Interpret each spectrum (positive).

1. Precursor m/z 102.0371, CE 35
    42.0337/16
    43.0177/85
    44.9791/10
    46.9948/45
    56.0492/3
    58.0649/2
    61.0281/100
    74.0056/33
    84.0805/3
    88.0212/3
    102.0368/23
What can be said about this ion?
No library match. Formula: undetermined. Mass differences fit C2H4 to 74.0056. Low-mass fragments fit 42.0337 C2H4N+. tR 419 s.

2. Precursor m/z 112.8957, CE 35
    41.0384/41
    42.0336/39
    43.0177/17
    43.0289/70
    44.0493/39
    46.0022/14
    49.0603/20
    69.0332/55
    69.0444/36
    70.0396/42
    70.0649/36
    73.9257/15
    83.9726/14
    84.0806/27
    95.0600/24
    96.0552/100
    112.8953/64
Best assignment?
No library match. Formula: undetermined. tR 419 s.

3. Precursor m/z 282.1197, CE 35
    150.0773/100 "C6H8N5+"
What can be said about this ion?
Composition C11H16N5O4+; not identified further. Likely class: Purine nucleosides. A better scan would help confirm this. tR 420 s.

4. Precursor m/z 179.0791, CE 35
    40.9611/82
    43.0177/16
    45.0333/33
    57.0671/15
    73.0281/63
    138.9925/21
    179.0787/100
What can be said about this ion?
Composition C7H12N2NaO2+; not identified further. Another ion of the same compound would help confirm this. tR 421 s.

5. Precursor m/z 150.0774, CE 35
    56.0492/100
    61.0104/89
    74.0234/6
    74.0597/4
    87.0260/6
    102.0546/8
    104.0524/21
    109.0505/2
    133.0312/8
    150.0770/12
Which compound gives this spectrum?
Composition C6H8N5+; not identified further. Possibly formed in the source. The spectrum may be mixed. tR 422 s.

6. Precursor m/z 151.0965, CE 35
    42.0336/8
    45.0333/100 "C2H5O+"
    56.0492/8
    57.0525/8
    61.0104/9
    62.0137/6
    85.9200/2
    89.0593/7 "C4H9O2+ (C2H6O2 lost)"
Best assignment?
Tentatively Triethylene glycol, OCCOCCOCCO (C6H14O4, [M+H]+). Likely class: Organooxygen compounds. A better scan would help confirm this. tR 422 s.
Possible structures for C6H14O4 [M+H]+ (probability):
- Triethylene glycol, OCCOCCOCCO, p=58%
- 1-[1-(2-hydroxyethoxy)ethoxy]ethanol, CC(O)OC(C)OCCO, p=4%
- 1-[1-(1-hydroxyethoxy)ethoxy]ethanol, CC(O)OC(C)OC(C)O, p=3%
- other, p=35%

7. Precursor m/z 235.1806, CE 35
    58.0648/4
    86.0961/100 "C5H12N+"
Annotation?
C14H23N2O+; most likely C14H22N2O as [M+H]+. No structure assigned. tR 422 s.

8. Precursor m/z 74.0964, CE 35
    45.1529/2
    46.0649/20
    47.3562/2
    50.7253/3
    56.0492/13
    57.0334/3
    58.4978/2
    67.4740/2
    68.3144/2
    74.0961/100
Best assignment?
Composition C4H12N+; not identified further. tR 423 s.

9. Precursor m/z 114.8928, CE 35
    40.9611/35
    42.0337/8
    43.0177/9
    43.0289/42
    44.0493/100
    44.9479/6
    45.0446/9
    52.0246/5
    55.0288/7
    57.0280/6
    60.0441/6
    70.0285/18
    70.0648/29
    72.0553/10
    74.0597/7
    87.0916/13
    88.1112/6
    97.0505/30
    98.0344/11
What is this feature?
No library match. Formula: undetermined. tR 423 s.

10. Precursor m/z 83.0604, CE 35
    42.0337/100 "C2H4N+ (C2H3N lost)"
    56.0492/3
    83.0600/14 "C4H7N2+ (precursor)"
What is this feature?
Composition C4H7N2+; not identified further. tR 424 s.

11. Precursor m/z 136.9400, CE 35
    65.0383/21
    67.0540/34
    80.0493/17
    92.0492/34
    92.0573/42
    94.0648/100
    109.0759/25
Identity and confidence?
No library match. Formula: undetermined. tR 424 s.

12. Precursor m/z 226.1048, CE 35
    48.9595/16
    67.0538/23 "C5H7+"
    70.0648/39 "C4H8N+"
    80.0793/15
    81.0697/22 "C6H9+"
    84.0287/15
    91.0538/61 "C7H7+"
    96.0804/51 "C6H10N+"
    97.0838/30
    100.8728/14
    102.9679/37
    123.9892/15
    133.8614/17
    167.0308/100 "C6H8NaO4+ (C3H9N lost)"
Annotation?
Tentatively Acetylcarnitine, CC(=O)OC(CC(=O)O)C[N+](C)(C)C (C9H17NO4, [M+Na]+). tR 424 s.
Possible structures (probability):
- Acetylcarnitine, CC(=O)OC(CC(=O)O)C[N+](C)(C)C as [M+Na]+, p=58%
- C[N+](C)(C)CC(CC(=O)[O-])CC(=O)O as [M+Na]+ (in silico), p=3%
- other, p=39%

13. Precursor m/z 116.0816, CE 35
    42.0337/3
    43.0176/2
    54.0336/20 "C3H4N+ (CH6N2O lost)"
    55.0176/9 "C3H3O+ (CH7N3 lost)"
    56.0493/4 "C3H6N+ (CH4N2O lost)"
    58.0649/4
    59.0361/2
    70.0648/81
    71.0601/34 "C3H7N2+ (CH3NO lost)"
    72.0443/4
    82.0284/18
    99.0549/100 "C4H7N2O+ (NH3 lost)"
    116.0815/4 "C4H10N3O+ (precursor)"
Identity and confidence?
Tentatively 4-amino-4-iminobutanamide, N=C(N)CCC(N)=O (C4H9N3O, [M+H]+). tR 425 s.
Possible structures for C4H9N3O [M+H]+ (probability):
- 4-amino-4-iminobutanamide, N=C(N)CCC(N)=O, p=58%
- other, p=42%

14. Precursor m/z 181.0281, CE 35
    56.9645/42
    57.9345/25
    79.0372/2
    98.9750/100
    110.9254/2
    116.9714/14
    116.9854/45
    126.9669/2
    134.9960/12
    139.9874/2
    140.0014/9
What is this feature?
Likely inorganic or metal-containing ion. tR 425 s.

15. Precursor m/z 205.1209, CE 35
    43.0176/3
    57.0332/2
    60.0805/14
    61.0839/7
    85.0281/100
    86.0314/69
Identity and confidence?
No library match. Formula: undetermined. Low-mass fragments fit 85.0281 C4H5O2+, 60.0805 C3H10N+. Often a marker: 85.0281 (the acylcarnitine marker); isomers are possible. The spectrum may be mixed. tR 426 s.

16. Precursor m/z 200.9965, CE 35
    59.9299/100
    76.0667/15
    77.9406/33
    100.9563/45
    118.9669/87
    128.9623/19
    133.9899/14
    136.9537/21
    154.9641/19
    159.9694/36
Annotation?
Likely inorganic or metal-containing ion. tR 426 s.

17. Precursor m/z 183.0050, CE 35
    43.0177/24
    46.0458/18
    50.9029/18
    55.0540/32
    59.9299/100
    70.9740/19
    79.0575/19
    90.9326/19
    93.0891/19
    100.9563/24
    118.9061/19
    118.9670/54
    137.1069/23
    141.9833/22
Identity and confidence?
Likely inorganic or metal-containing ion. tR 427 s.

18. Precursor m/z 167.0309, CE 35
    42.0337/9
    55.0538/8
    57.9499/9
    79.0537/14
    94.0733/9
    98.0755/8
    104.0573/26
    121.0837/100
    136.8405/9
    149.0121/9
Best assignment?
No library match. Formula: undetermined. Low-mass fragments fit 55.0538 C4H7+. tR 427 s.

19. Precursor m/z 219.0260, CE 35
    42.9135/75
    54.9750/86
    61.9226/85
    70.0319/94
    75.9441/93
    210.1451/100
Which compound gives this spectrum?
Likely inorganic or metal-containing ion. tR 427 s.

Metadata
Species: Homo sapiens
Acquired on: Thermo Orbitrap Fusion Lumos Tribrid
Study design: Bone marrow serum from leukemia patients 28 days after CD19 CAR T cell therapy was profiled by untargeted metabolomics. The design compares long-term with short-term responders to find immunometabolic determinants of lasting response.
Sample: time: day 28 after CAR T infusion; material: bone marrow serum; clinical group: leukemia, short-term responder to CD19 CAR T therapy; treatment: CD19 CAR T cell therapy; method: HILIC positive
Project: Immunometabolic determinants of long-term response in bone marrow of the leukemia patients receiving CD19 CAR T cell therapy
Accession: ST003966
